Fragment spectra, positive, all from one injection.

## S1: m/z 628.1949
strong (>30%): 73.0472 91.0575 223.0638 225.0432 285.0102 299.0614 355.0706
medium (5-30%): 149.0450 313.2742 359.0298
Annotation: By mass alone: 149.0450 C5H9O5+. RT 429 s.

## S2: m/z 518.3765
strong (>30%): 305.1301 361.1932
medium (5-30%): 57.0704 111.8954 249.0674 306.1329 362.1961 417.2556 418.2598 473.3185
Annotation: Formula candidates: C31H53NO3P+, score 0.16. Losses from the precursor: C2H7N to 473.3185. By mass alone: 57.0704 C4H9+. RT 439 s.

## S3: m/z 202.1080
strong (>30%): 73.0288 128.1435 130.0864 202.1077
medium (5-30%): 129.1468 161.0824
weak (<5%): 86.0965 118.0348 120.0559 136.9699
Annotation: Composition C9H16NO4+; not identified further. This scan alone may not settle the call. RT 439 s.

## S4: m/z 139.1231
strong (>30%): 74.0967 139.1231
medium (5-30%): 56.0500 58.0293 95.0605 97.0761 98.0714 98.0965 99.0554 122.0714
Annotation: Best ion formula, uncertain: C8H15N2+. This scan alone may not settle the call. RT 432 s.
Assigned peaks: m/z 56.0500 C3H6N+ (C5H9N lost); m/z 74.0967 C4H12N+ (C4H3N lost); m/z 95.0605 C5H7N2+ (C3H8 lost); m/z 97.0761 C5H9N2+ (C3H6 lost); m/z 98.0965 C6H12N+ (C2H3N lost); m/z 139.1231 C8H15N2+ precursor

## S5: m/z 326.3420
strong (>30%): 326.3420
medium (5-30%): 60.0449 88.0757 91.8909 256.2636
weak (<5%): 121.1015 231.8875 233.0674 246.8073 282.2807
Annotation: [M+H]+ of C21H43NO; probably amylamine-C16:0, CCCCCCCCCCCCCCCC(=O)NCCCCC or a near isomer. RT 431 s.
Assigned peaks: m/z 60.0449 C2H6NO+; m/z 88.0757 C4H10NO+; m/z 121.1015 C9H13+; m/z 256.2636 C16H34NO+ (C5H10 lost); m/z 326.3420 C21H44NO+ precursor

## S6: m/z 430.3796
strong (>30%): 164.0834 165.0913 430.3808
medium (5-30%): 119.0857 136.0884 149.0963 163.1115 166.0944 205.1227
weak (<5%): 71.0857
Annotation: By mass alone: 165.0913 C10H13O2+, 163.1115 C11H15O+, 149.0963 C10H13O+, 119.0857 C9H11+. RT 434 s.

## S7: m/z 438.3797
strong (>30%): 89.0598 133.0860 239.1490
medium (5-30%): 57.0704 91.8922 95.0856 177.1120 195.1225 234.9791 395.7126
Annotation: C23H52NO6+; most likely C23H48O6 as [M+NH4]+. No structure assigned. Class: Organooxygen compounds. RT 431 s.
Candidates for C23H48O6 [M+NH4]+, with the chance of each: 2-[2-[2-[2-(2-tridecoxyethoxy)ethoxy]ethoxy]ethoxy]ethanol, CCCCCCCCCCCCCOCCOCCOCCOCCOCCO 13%; CCCCCCCCCCCC(C)OCCOCCOCCOCCOCCO (in silico) 8%; CCCCCCCC(CCCCC)OCCOCCOCCOCCOCCO 3%; none of these 76%
Assigned peaks: m/z 57.0704 C4H9+; m/z 95.0856 C7H11+; m/z 195.1225 C8H19O5+; m/z 239.1490 C10H23O6+ (C13H29N lost)

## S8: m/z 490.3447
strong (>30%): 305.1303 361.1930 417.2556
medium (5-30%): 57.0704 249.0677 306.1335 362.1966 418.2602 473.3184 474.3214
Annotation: Best ion formula, uncertain: C29H49NO3P+. Class: Benzene and substituted derivatives. This scan alone may not settle the call. RT 438 s.
Candidates for C29H45O3P [M+NH4]+, with the chance of each: bis(2,4-ditert-butylphenyl) methyl phosphite, COP(Oc1ccc(C(C)(C)C)cc1C(C)(C)C)Oc1ccc(C(C)(C)C)cc1C(C)(C)C 29%; CC(C)(C)c1ccc(OP(C)(=O)Oc2ccc(C(C)(C)C)cc2C(C)(C)C)c(C(C)(C)C)c1 8%; none of these 63%
Assigned peaks: m/z 57.0704 C4H9+; m/z 249.0677 C13H14O3P+; m/z 305.1303 C17H22O3P+ (C12H27N lost); m/z 361.1930 C21H30O3P+ (C8H19N lost); m/z 417.2556 C25H38O3P+ (C4H11N lost); m/z 473.3184 C29H46O3P+ (NH3 lost)

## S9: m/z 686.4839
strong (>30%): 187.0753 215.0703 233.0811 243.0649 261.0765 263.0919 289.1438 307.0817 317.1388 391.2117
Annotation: Best ion formula, uncertain: C37H68NO10+. This scan alone may not settle the call. RT 437 s.
Assigned peaks: m/z 187.0753 C12H11O2+; m/z 215.0703 C13H11O3+; m/z 233.0811 C13H13O4+; m/z 243.0649 C14H11O4+; m/z 261.0765 C14H13O5+; m/z 263.0919 C14H15O5+; m/z 289.1438 C17H21O4+; m/z 307.0817 C15H15O7+; m/z 317.1388 C18H21O5+

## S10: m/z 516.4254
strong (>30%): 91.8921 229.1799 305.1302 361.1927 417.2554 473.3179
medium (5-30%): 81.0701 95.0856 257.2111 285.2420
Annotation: Composition C29H58NO6+; not identified further. This scan alone may not settle the call. Some main peaks are unassigned, so the spectrum may be mixed. RT 436 s.

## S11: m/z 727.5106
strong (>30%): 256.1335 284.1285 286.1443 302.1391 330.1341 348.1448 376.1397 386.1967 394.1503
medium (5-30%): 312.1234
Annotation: Formula candidates: C39H71N2O10+, score 0.57. If C39H71N2O10+: fragment formulas: 394.1503 C19H24NO8+, 386.1967 C22H28NO5+, 376.1397 C19H22NO7+, 348.1448 C18H22NO6+, 330.1341 C18H20NO5+, 312.1234 C18H18NO4+, 302.1391 C17H20NO4+, 286.1443 C17H20NO3+, 284.1285 C17H18NO3+, 256.1335 C16H18NO2+. RT 430 s.

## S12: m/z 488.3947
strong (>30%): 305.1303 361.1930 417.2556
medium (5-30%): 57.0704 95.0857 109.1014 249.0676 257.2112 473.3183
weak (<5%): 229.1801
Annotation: Composition C27H54NO6+; not identified further. This scan alone may not settle the call. Some main peaks are unassigned, so the spectrum may be mixed. RT 437 s.

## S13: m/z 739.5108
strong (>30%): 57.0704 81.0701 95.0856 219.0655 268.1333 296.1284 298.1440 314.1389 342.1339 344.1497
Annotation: Formula candidates: C40H71N2O10+, score 0.59. If C40H71N2O10+: fragment formulas: 344.1497 C19H22NO5+, 342.1339 C19H20NO5+, 314.1389 C18H20NO4+, 298.1440 C18H20NO3+, 296.1284 C18H18NO3+, 268.1333 C17H18NO2+, 219.0655 C12H11O4+, 95.0856 C7H11+, 81.0701 C6H9+, 57.0704 C4H9+. RT 435 s.

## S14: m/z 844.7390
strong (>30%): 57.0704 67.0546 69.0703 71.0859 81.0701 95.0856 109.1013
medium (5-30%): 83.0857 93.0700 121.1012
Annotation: C53H98NO6+; most likely C53H94O6 as [M+NH4]+. No structure assigned. RT 428 s.
Assigned peaks: m/z 57.0704 C4H9+; m/z 67.0546 C5H7+; m/z 69.0703 C5H9+; m/z 71.0859 C5H11+; m/z 81.0701 C6H9+; m/z 83.0857 C6H11+; m/z 93.0700 C7H9+; m/z 95.0856 C7H11+; m/z 109.1013 C8H13+; m/z 121.1012 C9H13+

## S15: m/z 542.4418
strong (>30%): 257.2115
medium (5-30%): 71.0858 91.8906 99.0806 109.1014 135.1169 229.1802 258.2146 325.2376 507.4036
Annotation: C31H60NO6+; most likely C31H56O6 as [M+NH4]+. No structure assigned. Class: Glycerolipids. RT 437 s.
Assigned peaks: m/z 71.0858 C5H11+; m/z 99.0806 C6H11O+; m/z 109.1014 C8H13+; m/z 135.1169 C10H15+; m/z 229.1802 C13H25O3+; m/z 257.2115 C15H29O3+; m/z 325.2376 C19H33O4+; m/z 507.4036 C31H55O5+ (H2O + NH3 lost)

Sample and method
Species: Homo sapiens
Mass spectrometer: Q Exactive
Sample: material: human milk
